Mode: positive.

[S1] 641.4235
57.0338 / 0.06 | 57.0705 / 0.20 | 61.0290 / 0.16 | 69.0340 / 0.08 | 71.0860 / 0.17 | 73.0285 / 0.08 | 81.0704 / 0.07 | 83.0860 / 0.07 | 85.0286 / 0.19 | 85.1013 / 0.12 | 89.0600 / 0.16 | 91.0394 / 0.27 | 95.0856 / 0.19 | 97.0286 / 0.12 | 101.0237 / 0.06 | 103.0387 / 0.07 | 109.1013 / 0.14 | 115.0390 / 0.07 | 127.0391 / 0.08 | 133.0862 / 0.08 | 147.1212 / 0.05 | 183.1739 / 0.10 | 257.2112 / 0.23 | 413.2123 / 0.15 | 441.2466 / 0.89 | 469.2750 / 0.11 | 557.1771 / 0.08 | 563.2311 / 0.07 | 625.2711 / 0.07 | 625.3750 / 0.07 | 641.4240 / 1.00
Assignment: Low-mass fragments fit 133.0862 C6H13O3+, 127.0391 C6H7O3+, 115.0390 C5H7O3+, 109.1013 C8H13+, 103.0387 C4H7O3+, 101.0237 C4H5O3+, 97.0286 C5H5O2+, 95.0856 C7H11+, 91.0394 C3H7O3+, 89.0600 C4H9O2+, 85.1013 C6H13+, 85.0286 C4H5O2+, 83.0860 C6H11+, 81.0704 C6H9+, 73.0285 C3H5O2+, 71.0860 C5H11+, 69.0340 C4H5O+, 61.0290 C2H5O2+, 57.0705 C4H9+, 57.0338 C3H5O+. Often a marker: 89.0600 (polyethylene glycol unit); isomers are possible. Ranked ion formulas (unconfirmed): C30H61N2O12+, score 0.09. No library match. RT 431 s.

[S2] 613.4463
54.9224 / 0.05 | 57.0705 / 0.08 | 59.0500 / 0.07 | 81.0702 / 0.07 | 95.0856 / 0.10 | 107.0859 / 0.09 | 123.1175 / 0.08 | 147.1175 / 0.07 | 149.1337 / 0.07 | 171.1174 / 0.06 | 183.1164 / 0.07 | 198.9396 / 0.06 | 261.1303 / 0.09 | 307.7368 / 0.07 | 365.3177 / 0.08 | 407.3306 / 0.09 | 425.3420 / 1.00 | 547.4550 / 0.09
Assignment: Best ion formula, uncertain: C38H61O6+. Confidence 0.79. RT 421 s.
Annotated peaks: m/z 425.3420 C29H45O2+; m/z 407.3306 C29H43O+; m/z 183.1164 C14H15+; m/z 171.1174 C13H15+; m/z 147.1175 C11H15+; m/z 123.1175 C9H15+; m/z 107.0859 C8H11+; m/z 95.0856 C7H11+; m/z 81.0702 C6H9+; m/z 59.0500 C3H7O+; m/z 57.0705 C4H9+

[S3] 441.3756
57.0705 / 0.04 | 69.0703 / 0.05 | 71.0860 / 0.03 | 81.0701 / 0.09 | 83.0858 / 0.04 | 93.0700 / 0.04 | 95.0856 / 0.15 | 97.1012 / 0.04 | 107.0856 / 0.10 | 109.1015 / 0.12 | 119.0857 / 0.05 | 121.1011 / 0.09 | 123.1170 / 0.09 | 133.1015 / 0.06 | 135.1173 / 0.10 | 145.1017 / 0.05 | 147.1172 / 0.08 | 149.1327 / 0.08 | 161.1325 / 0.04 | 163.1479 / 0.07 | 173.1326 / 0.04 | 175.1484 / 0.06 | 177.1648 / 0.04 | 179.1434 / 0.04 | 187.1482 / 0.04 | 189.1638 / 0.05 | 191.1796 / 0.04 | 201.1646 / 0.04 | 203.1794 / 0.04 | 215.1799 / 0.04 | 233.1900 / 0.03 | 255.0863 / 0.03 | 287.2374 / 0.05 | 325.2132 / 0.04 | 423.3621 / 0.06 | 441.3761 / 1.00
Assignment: Low-mass fragments fit 173.1326 C13H17+, 163.1479 C12H19+, 161.1325 C12H17+, 149.1327 C11H17+, 147.1172 C11H15+, 145.1017 C11H13+, 135.1173 C10H15+, 133.1015 C10H13+, 123.1170 C9H15+, 121.1011 C9H13+, 119.0857 C9H11+, 109.1015 C8H13+, 107.0856 C8H11+, 97.1012 C7H13+, 95.0856 C7H11+, 93.0700 C7H9+, 83.0858 C6H11+, 81.0701 C6H9+, 71.0860 C5H11+, 69.0703 C5H9+, 57.0705 C4H9+. Ranked ion formulas (unconfirmed): C27H53O2S+, score 0.08. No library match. RT 422 s.

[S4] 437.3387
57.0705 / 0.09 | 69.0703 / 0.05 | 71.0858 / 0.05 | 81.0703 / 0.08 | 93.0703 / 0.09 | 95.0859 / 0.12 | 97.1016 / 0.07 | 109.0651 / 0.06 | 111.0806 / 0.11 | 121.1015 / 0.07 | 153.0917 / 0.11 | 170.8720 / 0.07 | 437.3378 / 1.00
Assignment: Best ion formula, uncertain: C28H46NaO2+. This ion alone may not settle the call. Confidence 0.72. RT 447 s.
Annotated peaks: m/z 437.3378 C28H46NaO2+ (precursor); m/z 153.0917 C9H13O2+; m/z 121.1015 C9H13+; m/z 111.0806 C7H11O+; m/z 109.0651 C7H9O+; m/z 97.1016 C7H13+; m/z 95.0859 C7H11+; m/z 93.0703 C7H9+; m/z 81.0703 C6H9+; m/z 71.0858 C5H11+; m/z 69.0703 C5H9+; m/z 57.0705 C4H9+

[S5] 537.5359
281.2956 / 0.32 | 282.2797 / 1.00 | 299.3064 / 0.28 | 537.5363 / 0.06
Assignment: [M+H]+ of C34H68N2O2; probably N-[2-(hexadecanoylamino)ethyl]hexadecanamide, CCCCCCCCCCCCCCCC(=O)NCCNC(=O)CCCCCCCCCCCCCCC or a near isomer. Confidence 0.73. RT 585 s.
Structure candidates for C34H68N2O2 [M+H]+, most likely first: N-[2-(hexadecanoylamino)ethyl]hexadecanamide, CCCCCCCCCCCCCCCC(=O)NCCNC(=O)CCCCCCCCCCCCCCC (73%); 2-hexyl-N-[2-(2-hexyldecanoylamino)ethyl]decanamide, CCCCCCCCC(CCCCCC)C(=O)NCCNC(=O)C(CCCCCC)CCCCCCCC (4%); none of these (23%)
Annotated peaks: m/z 537.5363 C34H69N2O2+ (precursor); m/z 299.3064 C18H39N2O+; m/z 282.2797 C18H36NO+; m/z 281.2956 C18H37N2+

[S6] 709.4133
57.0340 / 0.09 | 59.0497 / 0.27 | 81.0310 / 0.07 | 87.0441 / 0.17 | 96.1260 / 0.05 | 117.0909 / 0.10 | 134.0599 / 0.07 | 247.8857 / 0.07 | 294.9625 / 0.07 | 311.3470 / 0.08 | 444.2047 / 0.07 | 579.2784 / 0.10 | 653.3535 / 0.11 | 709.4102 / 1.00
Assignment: Low-mass fragments fit 117.0909 C6H13O2+, 87.0441 C4H7O2+, 59.0497 C3H7O+, 57.0340 C3H5O+. No formula scored well. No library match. RT 435 s.

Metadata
Source: Homo sapiens
Instrument: Q Exactive
Material: saliva swab
Method: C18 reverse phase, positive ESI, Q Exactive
Time: day 25
Extract: methanol-water (4:1)
Clinical group: Staphylococcus aureus device infection
Treatment: bacteriophage therapy with antibiotics
Data set: Bacteriophage
Accession: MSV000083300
